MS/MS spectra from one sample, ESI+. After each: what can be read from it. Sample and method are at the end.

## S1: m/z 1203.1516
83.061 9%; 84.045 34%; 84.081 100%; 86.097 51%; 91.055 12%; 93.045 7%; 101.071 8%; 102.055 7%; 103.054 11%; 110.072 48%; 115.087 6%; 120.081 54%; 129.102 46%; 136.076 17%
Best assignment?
Low-mass fragments fit 120.081 C8H10N+, 115.087 C5H11N2O+, 110.072 C5H8N3+, 103.054 C8H7+, 102.055 C4H8NO2+, 101.071 C4H9N2O+, 93.045 C5H5N2+, 91.055 C7H7+, 86.097 C5H12N+, 84.081 C5H10N+, 84.045 C4H6NO+, 83.061 C4H7N2+. tR 6.1 min.

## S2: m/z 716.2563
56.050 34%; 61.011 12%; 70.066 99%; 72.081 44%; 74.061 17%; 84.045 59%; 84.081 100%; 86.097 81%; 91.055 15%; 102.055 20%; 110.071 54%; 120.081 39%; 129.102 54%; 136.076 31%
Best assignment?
Low-mass fragments fit 120.081 C8H10N+, 110.071 C5H8N3+, 102.055 C4H8NO2+, 91.055 C7H7+, 86.097 C5H12N+, 84.081 C5H10N+, 84.045 C4H6NO+, 74.061 C3H8NO+, 72.081 C4H10N+, 70.066 C4H8N+, 56.050 C3H6N+. tR 6.1 min.

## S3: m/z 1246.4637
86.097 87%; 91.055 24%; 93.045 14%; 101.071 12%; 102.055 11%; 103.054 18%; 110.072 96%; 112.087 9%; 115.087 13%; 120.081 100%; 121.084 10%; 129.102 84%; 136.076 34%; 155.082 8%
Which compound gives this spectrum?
Low-mass fragments fit 120.081 C8H10N+, 115.087 C5H11N2O+, 110.072 C5H8N3+, 103.054 C8H7+, 102.055 C4H8NO2+, 101.071 C4H9N2O+, 93.045 C5H5N2+, 91.055 C7H7+, 86.097 C5H12N+. tR 6.1 min.

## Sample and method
Source: Golden Syrian hamster
Mass spectrometer: Q Exactive Plus
Treatment: no antibiotics
Method: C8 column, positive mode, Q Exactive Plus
Material: liver
Health: uninfected
Study: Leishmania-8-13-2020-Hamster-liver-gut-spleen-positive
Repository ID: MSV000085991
